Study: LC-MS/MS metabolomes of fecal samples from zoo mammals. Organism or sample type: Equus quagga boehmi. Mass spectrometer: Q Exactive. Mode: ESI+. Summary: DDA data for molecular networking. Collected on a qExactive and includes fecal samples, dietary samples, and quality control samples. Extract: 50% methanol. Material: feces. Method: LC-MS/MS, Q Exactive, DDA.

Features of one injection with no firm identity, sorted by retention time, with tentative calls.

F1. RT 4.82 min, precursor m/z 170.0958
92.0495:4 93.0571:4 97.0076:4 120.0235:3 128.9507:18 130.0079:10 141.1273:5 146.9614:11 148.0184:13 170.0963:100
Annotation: Ion formula probably C12H12N+. May be an in-source fragment.

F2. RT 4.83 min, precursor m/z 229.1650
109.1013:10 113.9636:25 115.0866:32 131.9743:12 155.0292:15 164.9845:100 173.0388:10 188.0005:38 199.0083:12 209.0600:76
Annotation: Composition C10H21N4O2+; not identified further. A better scan would help confirm this. Much of the strong signal is not assigned to this ion.

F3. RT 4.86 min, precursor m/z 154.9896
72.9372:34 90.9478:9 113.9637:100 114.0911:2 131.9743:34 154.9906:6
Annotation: Likely inorganic or metal-containing ion. (p = 0.80)

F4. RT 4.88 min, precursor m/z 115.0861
56.0498:3[C3H6N+ (loss of C2H5NO)] 58.0654:21[C3H8N+ (loss of C2H3NO)] 87.0917:14[C4H11N2+ (loss of CO)] 115.0865:100[C5H11N2O+ (precursor)]
Annotation: Tentatively 1,3-Dimethyl-2-imidazolidinone, CN1CCN(C)C1=O (C5H10N2O, [M+H]+). (p = 0.68).
Candidates for C5H10N2O [M+H]+, with the chance of each: 0.68 1,3-Dimethyl-2-imidazolidinone, CN1CCN(C)C1=O; 0.07 1-methylpiperazin-2-one, CN1CCNCC1=O; 0.25 none of these

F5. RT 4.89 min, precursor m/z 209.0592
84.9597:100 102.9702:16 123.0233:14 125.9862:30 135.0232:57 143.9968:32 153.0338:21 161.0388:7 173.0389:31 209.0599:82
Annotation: Probably not a sample metabolite as such: calcium adduct ion, CaC8H13N2O2+. A better scan would help confirm this. (p = 0.80)

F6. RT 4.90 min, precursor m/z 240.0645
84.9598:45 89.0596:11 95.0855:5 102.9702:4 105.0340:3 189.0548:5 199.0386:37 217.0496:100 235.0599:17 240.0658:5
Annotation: Probably not a sample metabolite as such: calcium adduct ion, CaC8H14N3O3+. (p = 0.84)

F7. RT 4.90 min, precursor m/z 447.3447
95.0855:6[C7H11+] 109.0650:17[C7H9O+] 213.1636:10[C16H21+] 253.1954:64 269.1890:16 271.2055:100[C19H27O+ (loss of C9H20O3)] 287.2008:18[C19H27O2+ (loss of C9H20O2)] 289.2163:27[C19H29O2+ (loss of C9H18O2)] 411.2890:11 429.2998:13
Annotation: Ion formula probably C28H47O4+. (p = 0.58)

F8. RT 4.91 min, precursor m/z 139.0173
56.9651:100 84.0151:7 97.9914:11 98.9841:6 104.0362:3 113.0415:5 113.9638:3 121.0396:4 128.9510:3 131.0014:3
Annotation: Probably not a sample metabolite as such: calcium adduct ion, CaC4H7N2O+. (p = 0.92)

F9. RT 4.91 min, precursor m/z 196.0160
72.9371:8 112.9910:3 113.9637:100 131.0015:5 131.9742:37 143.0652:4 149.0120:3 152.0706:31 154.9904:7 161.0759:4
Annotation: Probably not a sample metabolite as such: iron adduct ion, FeC6H10N3O+. (p = 0.86)

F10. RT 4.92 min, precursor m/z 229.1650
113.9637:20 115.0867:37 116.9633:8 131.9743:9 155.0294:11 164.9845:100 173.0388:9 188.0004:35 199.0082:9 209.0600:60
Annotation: Composition C10H21N4O2+; not identified further. A better scan would help confirm this. Much of the strong signal is not assigned to this ion.

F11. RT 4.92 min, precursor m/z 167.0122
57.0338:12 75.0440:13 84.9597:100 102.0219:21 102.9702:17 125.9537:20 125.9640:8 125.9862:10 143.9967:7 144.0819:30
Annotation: Probably not a sample metabolite as such: calcium adduct ion, CaC5H7N2O2+. (p = 0.60)

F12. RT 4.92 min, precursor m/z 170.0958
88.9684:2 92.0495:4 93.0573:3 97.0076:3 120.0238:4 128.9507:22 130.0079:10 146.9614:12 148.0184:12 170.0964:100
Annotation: Ion formula probably C12H12N+.

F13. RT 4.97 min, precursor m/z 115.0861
56.0498:3[C3H6N+ (loss of C2H5NO)] 58.0654:22[C3H8N+ (loss of C2H3NO)] 87.0916:14[C4H11N2+ (loss of CO)] 115.0865:100[C5H11N2O+ (precursor)]
Annotation: Tentatively 1,3-Dimethyl-2-imidazolidinone, CN1CCN(C)C1=O (C5H10N2O, [M+H]+). (p = 0.68).
Candidates for C5H10N2O [M+H]+, with the chance of each: 0.68 1,3-Dimethyl-2-imidazolidinone, CN1CCN(C)C1=O; 0.07 1-methylpiperazin-2-one, CN1CCNCC1=O; 0.25 none of these

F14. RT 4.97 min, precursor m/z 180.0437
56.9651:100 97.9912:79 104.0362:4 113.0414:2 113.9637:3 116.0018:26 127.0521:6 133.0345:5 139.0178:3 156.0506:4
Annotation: Probably not a sample metabolite as such: calcium adduct ion, CaC6H10N3O+. (p = 0.94)

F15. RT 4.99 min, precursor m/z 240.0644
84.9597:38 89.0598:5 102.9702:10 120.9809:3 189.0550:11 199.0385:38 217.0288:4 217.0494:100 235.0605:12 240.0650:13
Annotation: Probably not a sample metabolite as such: calcium adduct ion, CaC8H14N3O3+. (p = 0.84)

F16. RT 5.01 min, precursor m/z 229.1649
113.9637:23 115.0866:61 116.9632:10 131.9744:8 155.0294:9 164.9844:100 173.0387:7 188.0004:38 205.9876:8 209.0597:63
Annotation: Composition C10H21N4O2+; not identified further. A better scan would help confirm this. Much of the strong signal is not assigned to this ion.

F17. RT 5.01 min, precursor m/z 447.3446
97.0646:8[C6H9O+] 107.0855:14[C8H11+] 109.0649:8[C7H9O+] 119.0850:10[C9H11+] 159.1162:10[C12H15+] 253.1948:22 269.1897:13 271.2054:100[C19H27O+ (loss of C9H20O3)] 287.2004:30[C19H27O2+ (loss of C9H20O2)] 289.2167:7[C19H29O2+ (loss of C9H18O2)]
Annotation: Ion formula probably C28H47O4+. (p = 0.58)

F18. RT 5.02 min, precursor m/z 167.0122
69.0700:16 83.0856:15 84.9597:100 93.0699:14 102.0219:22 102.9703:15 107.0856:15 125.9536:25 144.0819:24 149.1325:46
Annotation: Likely inorganic or metal-containing ion. A better scan would help confirm this. (p = 0.78)

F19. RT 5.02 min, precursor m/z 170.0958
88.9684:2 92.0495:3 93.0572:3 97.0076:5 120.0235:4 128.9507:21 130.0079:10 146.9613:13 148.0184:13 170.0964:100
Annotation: Ion formula probably C12H12N+.

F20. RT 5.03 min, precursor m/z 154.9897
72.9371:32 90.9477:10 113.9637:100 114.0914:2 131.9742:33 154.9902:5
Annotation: Likely inorganic or metal-containing ion. (p = 0.80)

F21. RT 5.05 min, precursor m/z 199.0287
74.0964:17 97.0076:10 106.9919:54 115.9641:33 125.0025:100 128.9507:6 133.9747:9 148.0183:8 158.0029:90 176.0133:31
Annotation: Likely inorganic or metal-containing ion. A better scan would help confirm this. (p = 0.78)

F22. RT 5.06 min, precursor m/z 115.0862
56.0498:3[C3H6N+ (loss of C2H5NO)] 58.0654:21[C3H8N+ (loss of C2H3NO)] 87.0917:14[C4H11N2+ (loss of CO)] 115.0866:100[C5H11N2O+ (precursor)]
Annotation: Tentatively 1,3-Dimethyl-2-imidazolidinone, CN1CCN(C)C1=O (C5H10N2O, [M+H]+). (p = 0.68).
Candidates for C5H10N2O [M+H]+, with the chance of each: 0.68 1,3-Dimethyl-2-imidazolidinone, CN1CCN(C)C1=O; 0.07 1-methylpiperazin-2-one, CN1CCNCC1=O; 0.25 none of these

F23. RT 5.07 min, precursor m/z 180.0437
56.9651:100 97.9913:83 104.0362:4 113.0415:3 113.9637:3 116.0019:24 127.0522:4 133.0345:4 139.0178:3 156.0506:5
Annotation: Probably not a sample metabolite as such: calcium adduct ion, CaC6H10N3O+. (p = 0.94)

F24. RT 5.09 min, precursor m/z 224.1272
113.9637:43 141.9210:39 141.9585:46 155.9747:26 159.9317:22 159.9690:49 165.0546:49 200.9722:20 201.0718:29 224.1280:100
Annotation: Ion formula probably C12H18NO3+. The call may need more than this one scan. Much of the strong signal is not assigned to this ion.

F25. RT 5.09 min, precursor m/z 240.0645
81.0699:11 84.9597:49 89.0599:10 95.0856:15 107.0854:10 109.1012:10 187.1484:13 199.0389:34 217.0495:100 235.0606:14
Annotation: Probably not a sample metabolite as such: calcium adduct ion, CaC8H14N3O3+. (p = 0.84)

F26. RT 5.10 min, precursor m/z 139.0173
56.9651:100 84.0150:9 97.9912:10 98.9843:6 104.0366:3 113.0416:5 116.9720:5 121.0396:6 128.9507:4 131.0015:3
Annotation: Probably not a sample metabolite as such: calcium adduct ion, CaC4H7N2O+. (p = 0.92)

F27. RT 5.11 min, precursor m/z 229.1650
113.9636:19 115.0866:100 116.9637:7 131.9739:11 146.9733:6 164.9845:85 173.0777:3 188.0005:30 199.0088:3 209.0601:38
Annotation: Composition C10H21N4O2+; not identified further. A better scan would help confirm this. Much of the strong signal is not assigned to this ion.

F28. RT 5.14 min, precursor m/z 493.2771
109.0650:18[C7H9O+] 121.1017:6[C9H13+] 147.1164:7[C11H15+] 175.1111:6[C12H15O+] 253.1954:9[C19H25+] 267.1740:22[C19H23O+] 271.2054:7[C19H27O+] 285.1849:100[C19H25O2+] 301.1788:10[C19H25O3+ (loss of C8H16O5)] 475.2692:7[C27H39O7+ (loss of H2O)]
Annotation: Ion formula probably C27H41O8+. (p = 0.81).
Candidates for C27H40O8 [M+H]+, with the chance of each: 0.17 CCOCOC(=O)C1(OC(=O)OC(C)C)CCC2C3CCC4=CC(=O)CCC4(C)C3C(O)CC21C; 0.06 CCCC(=O)OC1CCC2(C)C=CC(C(C)C(=O)OC)=C(O2)C2C(C)C(O)CC(OC(C)=O)C12C; 0.04 briareolate ester L, CCCC(=O)OC1CCC(C)=CC=C(C(C)C(=O)OC)C(=O)C2C(C)C(O)CC(OC(C)=O)C12C; 0.73 none of these

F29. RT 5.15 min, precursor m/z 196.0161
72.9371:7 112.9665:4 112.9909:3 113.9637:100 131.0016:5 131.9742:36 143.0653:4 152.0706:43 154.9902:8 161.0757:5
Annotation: Probably not a sample metabolite as such: iron adduct ion, FeC6H10N3O+. (p = 0.86)

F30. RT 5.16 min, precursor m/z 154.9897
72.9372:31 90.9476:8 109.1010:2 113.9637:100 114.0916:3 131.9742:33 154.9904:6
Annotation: Likely inorganic or metal-containing ion. (p = 0.80)

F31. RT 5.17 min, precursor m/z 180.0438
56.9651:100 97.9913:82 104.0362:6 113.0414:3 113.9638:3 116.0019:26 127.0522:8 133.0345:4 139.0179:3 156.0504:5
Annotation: Probably not a sample metabolite as such: calcium adduct ion, CaC6H10N3O+. (p = 0.94)

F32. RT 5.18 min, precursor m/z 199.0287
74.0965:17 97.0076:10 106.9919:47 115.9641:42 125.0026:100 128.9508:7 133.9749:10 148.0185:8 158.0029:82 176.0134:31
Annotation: Unassigned.

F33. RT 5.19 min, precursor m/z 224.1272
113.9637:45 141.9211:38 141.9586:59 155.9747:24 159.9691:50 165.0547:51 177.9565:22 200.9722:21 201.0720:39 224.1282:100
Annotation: Ion formula probably C12H18NO3+. Another ion of the same compound would help confirm this. Much of the strong signal is not assigned to this ion.

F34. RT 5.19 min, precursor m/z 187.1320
57.0338:12[C3H5O+ (loss of C7H14O2)] 57.0703:12[C4H9+ (loss of C6H10O3)] 85.1012:56[C6H13+ (loss of C4H6O3)] 88.0216:24 89.0596:8[C4H9O2+ (loss of C6H10O)] 95.0854:8[C7H11+ (loss of C3H8O3)] 113.0961:45[C7H13O+ (loss of C3H6O2)] 131.1067:14[C7H15O2+ (loss of C3H4O)] 164.9852:11 187.1333:100[C10H19O3+ (precursor)]
Annotation: Tentatively [(2R)-2,3-dihydroxypropyl] heptanoate, CCCCCCC(=O)OCC(O)CO (C10H20O4, [M+H-H2O]+). (p = 0.50).
Candidates for C10H20O4 [M+H-H2O]+, with the chance of each: 0.50 [(2R)-2,3-dihydroxypropyl] heptanoate, CCCCCCC(=O)OCC(O)CO; 0.05 1,3-dihydroxypropan-2-yl heptanoate, CCCCCCC(=O)OC(CO)CO; 0.45 none of these
